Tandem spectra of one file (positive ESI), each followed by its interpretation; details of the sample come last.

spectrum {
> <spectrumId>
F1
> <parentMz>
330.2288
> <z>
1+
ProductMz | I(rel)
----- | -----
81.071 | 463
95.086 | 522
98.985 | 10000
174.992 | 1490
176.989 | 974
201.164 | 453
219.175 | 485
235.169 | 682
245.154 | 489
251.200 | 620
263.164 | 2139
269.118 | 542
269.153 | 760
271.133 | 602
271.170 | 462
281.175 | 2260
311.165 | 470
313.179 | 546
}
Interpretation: Tentative composition C17H32NO5+. The call may need more than this one scan. Some main peaks are unassigned, so the spectrum may be mixed. Retention time: 9.2 min.

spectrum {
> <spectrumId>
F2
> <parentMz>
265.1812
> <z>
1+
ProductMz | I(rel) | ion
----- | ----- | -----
81.071 | 1292 | C6H9+
93.070 | 889 | C7H9+
95.086 | 1456 | C7H11+
107.086 | 921 | C8H11+
109.102 | 1176 | C8H13+
119.086 | 905 | C9H11+
121.101 | 1031 | 
133.101 | 968 | C10H13+
139.075 | 959 | C8H11O2+
145.101 | 902 | C11H13+
149.096 | 831 | C10H13O+
159.117 | 826 | C12H15+
191.107 | 966 | C12H15O2+ (loss of C4H10O)
205.122 | 1409 | C13H17O2+ (loss of C3H8O)
233.117 | 835 | 
247.169 | 1395 | C16H23O2+ (loss of H2O)
263.164 | 1993 | 
265.180 | 10000 | C16H25O3+ precursor
}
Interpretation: Composition C16H25O3+; not identified further. Estimated probability 0.94. Retention time: 9.2 min.

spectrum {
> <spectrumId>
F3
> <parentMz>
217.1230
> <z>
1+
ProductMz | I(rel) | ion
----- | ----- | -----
57.034 | 8843 | C3H5O+
81.071 | 7236 | C6H9+
95.086 | 5259 | C7H11+
97.102 | 2705 | C7H13+
119.086 | 2256 | C9H11+ (loss of C5H6O2)
137.133 | 9526 | 
147.117 | 7397 | C11H15+ (loss of C3H2O2)
148.120 | 2104 | 
157.101 | 3430 | C12H13+ (loss of C2H4O2)
159.117 | 2216 | C12H15+ (loss of C2H2O2)
165.127 | 2590 | 
171.117 | 2390 | C13H15+ (loss of CH2O2)
183.138 | 2966 | 
189.127 | 2208 | C13H17O+ (loss of CO)
201.149 | 8901 | 
202.152 | 2445 | 
215.143 | 3154 | 
217.122 | 10000 | C14H17O2+ precursor
}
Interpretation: Composition C14H17O2+; not identified further. Estimated probability 0.92. Retention time: 9.3 min.

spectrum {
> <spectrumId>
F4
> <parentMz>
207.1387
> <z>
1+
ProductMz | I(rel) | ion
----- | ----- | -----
93.070 | 1213 | C7H9+
95.086 | 1327 | C7H11+
105.070 | 1581 | C8H9+
107.086 | 1473 | C8H11+
119.086 | 2549 | C9H11+ (loss of C4H8O2)
121.101 | 1528 | 
133.101 | 2759 | C10H13+ (loss of C3H6O2)
135.117 | 1251 | C10H15+ (loss of C3H4O2)
145.101 | 2002 | C11H13+ (loss of C2H6O2)
147.081 | 2544 | C10H11O+ (loss of C3H8O)
147.117 | 3691 | C11H15+ (loss of C2H4O2)
149.096 | 1532 | C10H13O+ (loss of C3H6O)
161.133 | 3303 | C12H17+ (loss of CH2O2)
179.143 | 3020 | C12H19O+ (loss of CO)
189.128 | 2054 | C13H17O+ (loss of H2O)
205.123 | 5190 | 
205.159 | 1418 | 
207.138 | 10000 | C13H19O2+ precursor
}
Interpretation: Composition C13H19O2+; not identified further. Estimated probability 1.00. Retention time: 9.3 min.

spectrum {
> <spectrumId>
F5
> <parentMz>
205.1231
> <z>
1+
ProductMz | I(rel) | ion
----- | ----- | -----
105.070 | 700 | C8H9+
119.086 | 980 | C9H11+ (loss of C4H6O2)
121.101 | 724 | 
131.086 | 1025 | C10H11+ (loss of C3H6O2)
133.101 | 1026 | C10H13+ (loss of C3H4O2)
145.101 | 2296 | C11H13+ (loss of C2H4O2)
147.080 | 727 | C10H11O+ (loss of C3H6O)
147.117 | 1153 | C11H15+ (loss of C2H2O2)
149.023 | 692 | 
159.117 | 1813 | C12H15+ (loss of CH2O2)
161.096 | 835 | C11H13O+ (loss of C2H4O)
161.132 | 862 | C12H17+ (loss of CO2)
175.112 | 695 | C12H15O+ (loss of CH2O)
177.127 | 1186 | C12H17O+ (loss of CO)
187.112 | 906 | C13H15O+ (loss of H2O)
203.107 | 2712 | 
203.143 | 2206 | 
205.122 | 10000 | C13H17O2+ precursor
}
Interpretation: Composition C13H17O2+; not identified further. Estimated probability 0.99. Retention time: 9.3 min.

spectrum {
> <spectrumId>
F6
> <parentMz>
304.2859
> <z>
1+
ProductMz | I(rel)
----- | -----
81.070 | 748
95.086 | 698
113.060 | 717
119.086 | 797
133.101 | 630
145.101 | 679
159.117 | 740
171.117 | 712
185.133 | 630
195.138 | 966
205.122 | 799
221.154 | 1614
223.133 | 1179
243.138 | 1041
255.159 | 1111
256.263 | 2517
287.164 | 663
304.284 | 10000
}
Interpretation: Composition C17H38NO3+; not identified further. Another ion of the same compound would help confirm this. Retention time: 9.4 min.

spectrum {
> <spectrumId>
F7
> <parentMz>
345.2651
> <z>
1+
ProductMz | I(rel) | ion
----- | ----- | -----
81.070 | 1318 | C6H9+
93.070 | 1498 | C7H9+
95.086 | 2192 | C7H11+
99.045 | 10000 | C5H7O2+
107.086 | 1449 | C8H11+
119.086 | 1360 | C9H11+
121.101 | 2086 | 
139.112 | 1324 | C9H15O+
149.096 | 1373 | C10H13O+
249.185 | 1919 | C16H25O2+ (loss of C3H12O3)
269.153 | 1373 | 
277.180 | 4436 | 
277.216 | 2114 | C18H29O2+ (loss of CH8O3)
279.159 | 1451 | 
285.149 | 2158 | 
287.164 | 1586 | 
295.190 | 3840 | 
313.143 | 1676 | 
}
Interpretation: Tentative composition C19H37O5+. Estimated probability 0.59. Retention time: 9.4 min.

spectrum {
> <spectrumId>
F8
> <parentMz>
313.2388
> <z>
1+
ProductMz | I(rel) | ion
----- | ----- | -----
57.071 | 2273 | C4H9+
69.071 | 2249 | C5H9+
81.070 | 2617 | C6H9+
83.086 | 3334 | C6H11+
95.086 | 4405 | C7H11+
107.086 | 2557 | C8H11+
109.102 | 10000 | C8H13+
121.101 | 2780 | 
123.117 | 4049 | C9H15+
135.117 | 2138 | C10H15+
149.133 | 2183 | C11H17+
151.148 | 2635 | C11H19+
171.102 | 1986 | C9H15O3+
191.179 | 2183 | C14H23+
239.143 | 2962 | 
253.122 | 2390 | 
253.158 | 2430 | 
255.138 | 2480 | 
}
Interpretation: Ion C18H33O4+, likely [M+H]+ of C18H32O4; structure open. Estimated probability 0.76. Retention time: 9.5 min.

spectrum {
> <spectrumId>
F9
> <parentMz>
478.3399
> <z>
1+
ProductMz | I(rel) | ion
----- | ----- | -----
60.045 | 4043 | C2H6NO+
81.070 | 1083 | C6H9+
83.086 | 876 | C6H11+
95.086 | 1200 | C7H11+
102.055 | 1093 | C4H8NO2+
109.102 | 1011 | C8H13+
141.019 | 922 | C6H5O4+
158.045 | 767 | C6H8NO4+
266.284 | 1216 | C18H36N+
284.295 | 6890 | C18H38NO+
285.299 | 1030 | 
302.306 | 4277 | C18H40NO2+
326.305 | 2168 | C20H40NO2+
344.316 | 1176 | C20H42NO3+
367.308 | 1398 | 
442.317 | 1086 | C24H44NO6+ (loss of 2 H2O)
460.327 | 1934 | C24H46NO7+ (loss of H2O)
478.338 | 10000 | C24H48NO8+ precursor
}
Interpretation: Ion C24H48NO8+, likely [M+H]+ of C24H47NO8; structure open. Estimated probability 0.89. Retention time: 9.6 min.

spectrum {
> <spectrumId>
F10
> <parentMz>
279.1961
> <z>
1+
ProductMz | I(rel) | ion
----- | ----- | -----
57.071 | 1682 | C4H9+
67.055 | 2096 | C5H7+
69.071 | 1597 | C5H9+
81.070 | 2603 | C6H9+
93.070 | 1786 | C7H9+
95.086 | 3081 | C7H11+
107.086 | 2042 | C8H11+
109.102 | 2720 | C8H13+
119.086 | 1738 | C9H11+
121.101 | 2194 | 
133.101 | 1906 | C10H13+
149.023 | 9102 | 
149.096 | 1534 | C10H13O+
153.091 | 2137 | C9H13O2+
261.185 | 1824 | C17H25O2+ (loss of H2O)
277.180 | 2472 | 
277.216 | 1575 | 
279.196 | 10000 | C17H27O3+ precursor
}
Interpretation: Tentative composition C17H27O3+. This scan alone may not settle the call. Estimated probability 0.88. Retention time: 9.6 min.

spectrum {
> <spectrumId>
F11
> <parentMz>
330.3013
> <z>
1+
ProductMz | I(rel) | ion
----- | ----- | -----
81.070 | 405 | C6H9+
83.050 | 663 | C5H7O+
87.045 | 4631 | C4H7O2+
88.076 | 530 | C4H10NO+
95.086 | 441 | C7H11+
102.092 | 343 | C5H12NO+
107.086 | 343 | C8H11+
109.102 | 437 | C8H13+
121.101 | 397 | 
244.263 | 378 | C15H34NO+ (loss of C4H6O2)
265.180 | 508 | 
269.154 | 446 | 
270.279 | 4697 | C17H36NO+ (loss of C2H4O2)
271.169 | 377 | 
271.283 | 707 | 
279.195 | 504 | 
283.190 | 751 | 
330.300 | 10000 | C19H40NO3+ precursor
}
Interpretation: Composition C19H40NO3+; not identified further. This scan alone may not settle the call. Estimated probability 0.93. Retention time: 9.6 min.
Possible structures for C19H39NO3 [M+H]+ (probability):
  0.12 CCCCCCCCCCCCCN(CCO)CCOC(C)=O (in silico)
  0.88 none of these

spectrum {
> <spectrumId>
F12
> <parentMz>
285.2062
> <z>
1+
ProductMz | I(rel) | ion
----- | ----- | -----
81.071 | 1361 | C6H9+
95.086 | 1971 | C7H11+
107.086 | 1527 | C8H11+
109.065 | 1190 | C7H9O+
109.102 | 1509 | C8H13+
119.086 | 1154 | C9H11+
133.101 | 1221 | C10H13+
186.222 | 3181 | 
195.138 | 4504 | C12H19O2+ (loss of C4H10O2)
211.112 | 1155 | 
225.127 | 1453 | 
227.143 | 1169 | 
235.169 | 6494 | C15H23O2+ (loss of CH6O2)
236.173 | 1124 | 
253.180 | 10000 | C15H25O3+ (loss of CH4O)
254.183 | 1416 | 
267.195 | 1213 | C16H27O3+ (loss of H2O)
269.175 | 4873 | C15H25O4+ (loss of CH4)
}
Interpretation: Ion C16H29O4+, likely [M+H]+ of C16H28O4; structure open. Estimated probability 0.76. Retention time: 9.7 min.

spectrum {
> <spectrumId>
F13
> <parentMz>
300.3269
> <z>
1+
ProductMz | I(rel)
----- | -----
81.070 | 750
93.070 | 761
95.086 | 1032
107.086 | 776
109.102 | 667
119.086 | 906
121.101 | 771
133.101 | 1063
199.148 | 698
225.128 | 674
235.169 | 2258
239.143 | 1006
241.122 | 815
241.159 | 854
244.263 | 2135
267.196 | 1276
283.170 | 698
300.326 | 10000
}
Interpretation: Precursor loses C4H8 to 244.263. Low-mass fragments fit 95.086 C7H11+, 93.070 C7H9+, 81.070 C6H9+. No confident formula. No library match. Retention time: 9.8 min.

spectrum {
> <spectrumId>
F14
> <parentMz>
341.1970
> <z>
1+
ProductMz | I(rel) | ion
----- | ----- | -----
57.071 | 1508 | C4H9+
81.071 | 2310 | C6H9+
93.070 | 1317 | C7H9+
95.086 | 2144 | C7H11+
107.086 | 1737 | C8H11+
109.102 | 1755 | C8H13+
119.086 | 1588 | C9H11+
121.101 | 1718 | 
133.101 | 1606 | C10H13+
137.096 | 1368 | C9H13O+
197.154 | 2041 | C12H21O2+
207.102 | 10000 | C12H15O3+
235.096 | 5063 | 
267.122 | 4106 | C14H19O5+ (loss of C4H10O)
279.195 | 1381 | C17H27O3+ (loss of CH2O3)
281.153 | 1958 | 
291.195 | 1589 | 
339.214 | 2386 | 
}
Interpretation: Ion C18H29O6+, likely [M+H]+ of C18H28O6; structure open. Estimated probability 0.73. Retention time: 9.8 min.

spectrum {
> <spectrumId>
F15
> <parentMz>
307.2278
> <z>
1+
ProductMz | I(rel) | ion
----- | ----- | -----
67.055 | 2561 | C5H7+
81.071 | 3541 | C6H9+
91.055 | 3291 | C7H7+
93.070 | 2725 | C7H9+
95.086 | 4313 | C7H11+
107.086 | 3667 | C8H11+
109.102 | 3436 | C8H13+
119.086 | 2688 | C9H11+
121.101 | 3513 | 
125.096 | 3197 | C8H13O+
133.101 | 2782 | C10H13+
149.096 | 3125 | C10H13O+
151.112 | 2943 | C10H15O+
275.201 | 6479 | C18H27O2+ (loss of CH4O)
277.216 | 7647 | C18H29O2+ (loss of CH2O)
289.180 | 4484 | 
305.303 | 10000 | 
307.226 | 9100 | C19H31O3+ precursor
}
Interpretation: Composition C19H31O3+; not identified further. Estimated probability 1.00. Retention time: 10.0 min.

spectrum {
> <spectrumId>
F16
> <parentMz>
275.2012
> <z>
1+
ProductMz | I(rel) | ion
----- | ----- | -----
71.086 | 1146 | C5H11+
81.070 | 1220 | C6H9+
89.060 | 1581 | 
93.070 | 1278 | C7H9+
95.086 | 1510 | C7H11+
107.086 | 1345 | C8H11+
119.086 | 1539 | C9H11+
121.101 | 1451 | 
133.101 | 1775 | C10H13+
145.101 | 1311 | C11H13+
147.117 | 1300 | C11H15+
159.117 | 1382 | C12H15+
215.143 | 1433 | C15H19O+ (loss of C3H8O)
245.154 | 1134 | C16H21O2+ (loss of C2H6)
257.190 | 1293 | C18H25O+ (loss of H2O)
273.185 | 1190 | 
273.326 | 3003 | 
275.200 | 10000 | C18H27O2+ precursor
}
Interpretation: Composition C18H27O2+; not identified further. Estimated probability 0.99. Retention time: 10.0 min.

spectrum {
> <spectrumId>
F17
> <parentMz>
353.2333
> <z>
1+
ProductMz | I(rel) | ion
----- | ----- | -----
81.071 | 7285 | C6H9+
93.070 | 5665 | C7H9+
95.086 | 9291 | C7H11+
107.086 | 6576 | C8H11+
109.102 | 8370 | C8H13+
119.086 | 6947 | C9H11+
121.101 | 7966 | 
123.081 | 4640 | C8H11O+
133.101 | 6952 | C10H13+
135.117 | 4624 | C10H15+
137.096 | 5267 | C9H13O+
147.117 | 5172 | C11H15+
291.230 | 5049 | 
303.195 | 9618 | C19H27O3+ (loss of CH6O2)
321.205 | 6374 | C19H29O4+ (loss of CH4O)
351.214 | 5769 | 
351.252 | 5177 | 
353.231 | 10000 | C20H33O5+ precursor
}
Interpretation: Ion C20H33O5+, likely [M+H]+ of C20H32O5; structure open. Estimated probability 0.79. Retention time: 10.1 min.

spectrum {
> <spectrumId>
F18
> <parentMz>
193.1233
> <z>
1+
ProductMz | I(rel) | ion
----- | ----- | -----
81.070 | 313 | C6H9+
93.070 | 336 | C7H9+
95.086 | 431 | C7H11+ (loss of C5H6O2)
105.070 | 359 | C8H9+ (loss of C4H8O2)
107.086 | 436 | C8H11+ (loss of C4H6O2)
109.102 | 334 | C8H13+ (loss of C4H4O2)
119.086 | 525 | C9H11+ (loss of C3H6O2)
121.101 | 517 | 
123.044 | 324 | C7H7O2+ (loss of C5H10)
133.101 | 819 | C10H13+ (loss of C2H4O2)
135.080 | 330 | C9H11O+ (loss of C3H6O)
135.117 | 449 | C10H15+ (loss of C2H2O2)
147.117 | 728 | C11H15+ (loss of CH2O2)
175.112 | 422 | C12H15O+ (loss of H2O)
175.148 | 634 | 
191.107 | 502 | 
191.143 | 872 | 
193.122 | 10000 | C12H17O2+ precursor
}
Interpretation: Composition C12H17O2+; not identified further. Estimated probability 1.00. Retention time: 10.1 min.

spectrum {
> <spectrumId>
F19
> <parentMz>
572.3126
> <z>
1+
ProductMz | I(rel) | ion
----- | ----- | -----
67.055 | 1215 | C5H7+
69.071 | 1654 | C5H9+
81.071 | 2133 | C6H9+
83.086 | 1953 | C6H11+
95.086 | 2186 | C7H11+
97.102 | 1827 | C7H13+
109.102 | 1398 | C8H13+
121.101 | 2891 | 
123.117 | 1572 | C9H15+
135.117 | 3096 | C10H15+
149.133 | 1831 | C11H17+
219.211 | 5640 | C16H27+
237.221 | 10000 | C16H29O+
238.225 | 1470 | 
255.232 | 1841 | C16H31O2+
311.258 | 9043 | C19H35O3+
312.262 | 1536 | 
329.269 | 4780 | C19H37O4+
}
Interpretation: Likely the lipid SQMG 16:1 (C25H46O11S, [M+NH4]+). Estimated probability 0.77. Retention time: 10.2 min.

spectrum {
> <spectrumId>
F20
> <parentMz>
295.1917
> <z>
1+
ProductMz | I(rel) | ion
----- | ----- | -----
57.071 | 2244 | C4H9+
69.071 | 1465 | C5H9+
81.071 | 2161 | C6H9+
83.086 | 1315 | C6H11+
95.086 | 2465 | C7H11+
107.086 | 1636 | C8H11+
109.102 | 2446 | C8H13+
121.102 | 2109 | 
123.117 | 1798 | C9H15+
135.117 | 1525 | C10H15+
161.096 | 2878 | C11H13O+
179.107 | 3569 | C11H15O2+
203.107 | 3552 | 
221.117 | 10000 | C13H17O3+ (loss of C4H10O)
222.121 | 1427 | 
263.165 | 2080 | C16H23O3+ (loss of CH4O)
263.201 | 1890 | 
293.211 | 1415 | 
}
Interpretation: Ion C17H27O4+, likely [M+H]+ of C17H26O4; structure open. Estimated probability 0.83. Retention time: 10.3 min.

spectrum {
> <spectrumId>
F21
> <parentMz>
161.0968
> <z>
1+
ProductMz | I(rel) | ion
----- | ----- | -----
91.055 | 450 | C7H7+ (loss of C4H6O)
93.070 | 210 | C7H9+ (loss of C4H4O)
105.034 | 636 | C7H5O+ (loss of C4H8)
105.070 | 1583 | C8H9+ (loss of C3H4O)
107.086 | 201 | C8H11+ (loss of C3H2O)
117.070 | 301 | C9H9+ (loss of C2H4O)
119.086 | 1030 | C9H11+ (loss of C2H2O)
121.065 | 184 | C8H9O+ (loss of C3H4)
121.101 | 133 | 
131.086 | 556 | C10H11+ (loss of CH2O)
133.065 | 406 | C9H9O+ (loss of C2H4)
133.101 | 1978 | C10H13+ (loss of CO)
134.105 | 173 | 
143.086 | 264 | C11H11+ (loss of H2O)
146.073 | 323 | C10H10O+•
159.081 | 680 | 
159.117 | 2028 | 
161.096 | 10000 | C11H13O+ precursor
}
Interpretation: Composition C11H13O+; not identified further. Estimated probability 1.00. Retention time: 10.3 min.

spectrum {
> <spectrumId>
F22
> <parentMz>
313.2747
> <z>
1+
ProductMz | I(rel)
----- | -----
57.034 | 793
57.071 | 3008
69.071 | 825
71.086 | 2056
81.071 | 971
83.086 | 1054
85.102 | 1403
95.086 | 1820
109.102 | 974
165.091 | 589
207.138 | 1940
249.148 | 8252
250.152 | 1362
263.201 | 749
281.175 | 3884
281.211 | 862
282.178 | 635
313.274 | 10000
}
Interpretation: Tentative composition C19H37O3+. This scan alone may not settle the call. Retention time: 10.4 min.

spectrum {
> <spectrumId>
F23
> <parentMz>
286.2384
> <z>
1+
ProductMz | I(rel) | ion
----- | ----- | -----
57.071 | 3674 | C4H9+
81.070 | 2404 | C6H9+
85.065 | 5439 | C5H9O+
95.086 | 3164 | C7H11+
109.102 | 2959 | C8H13+
119.086 | 1664 | C9H11+
121.101 | 1996 | 
133.101 | 1838 | C10H13+
135.117 | 2803 | C10H15+
145.101 | 1603 | C11H13+
191.179 | 2419 | C14H23+ (loss of C2H9NO3)
209.190 | 9624 | C14H25O+ (loss of C2H7NO2)
210.194 | 1664 | 
251.201 | 3228 | C16H27O2+ (loss of H2O + NH3)
255.195 | 4478 | C15H27O3+ (loss of CH5N)
269.211 | 7622 | C16H29O3+ (loss of NH3)
284.296 | 1871 | 
284.331 | 10000 | 
}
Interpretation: Ion C16H32NO3+, likely [M+NH4]+ of C16H28O3; structure open. Estimated probability 0.96. Retention time: 10.5 min.

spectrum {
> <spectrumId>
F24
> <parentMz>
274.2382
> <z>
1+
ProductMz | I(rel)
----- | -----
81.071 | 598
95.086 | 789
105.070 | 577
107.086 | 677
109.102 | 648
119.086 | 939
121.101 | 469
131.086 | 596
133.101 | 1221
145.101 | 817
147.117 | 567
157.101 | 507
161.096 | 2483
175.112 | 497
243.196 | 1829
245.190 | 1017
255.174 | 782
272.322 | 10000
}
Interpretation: Tentative composition C15H32NO3+. Another ion of the same compound would help confirm this. Some main peaks are unassigned, so the spectrum may be mixed. Retention time: 10.6 min.

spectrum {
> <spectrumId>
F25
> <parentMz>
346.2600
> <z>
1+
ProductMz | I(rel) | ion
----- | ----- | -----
81.070 | 990 | C6H9+
83.086 | 1335 | C6H11+
93.070 | 807 | C7H9+
95.086 | 1196 | C7H11+
97.102 | 1157 | C7H13+
107.086 | 1010 | C8H11+
109.102 | 1123 | C8H13+
119.086 | 781 | C9H11+
121.101 | 917 | 
125.096 | 1602 | C8H13O+
189.112 | 1527 | C9H17O4+
203.128 | 1555 | C10H19O4+
265.180 | 1449 | C16H25O3+ (loss of C2H11NO2)
277.216 | 832 | 
283.190 | 2395 | C16H27O4+ (loss of C2H9NO)
285.185 | 851 | 
297.206 | 724 | C17H29O4+ (loss of CH7NO)
344.331 | 10000 | 
}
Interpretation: Ion C18H36NO5+, likely [M+NH4]+ of C18H32O5; structure open. Estimated probability 0.82. Retention time: 10.6 min.

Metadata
Listed for the study as a whole: Synechococcus, environmental samples
Mass spectrometer: Q Exactive HF-X
Preparation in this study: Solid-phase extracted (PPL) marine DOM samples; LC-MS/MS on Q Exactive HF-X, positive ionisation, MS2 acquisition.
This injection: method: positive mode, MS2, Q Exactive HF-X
Project: DOM Interlab-LCMS 2021 - lab 18
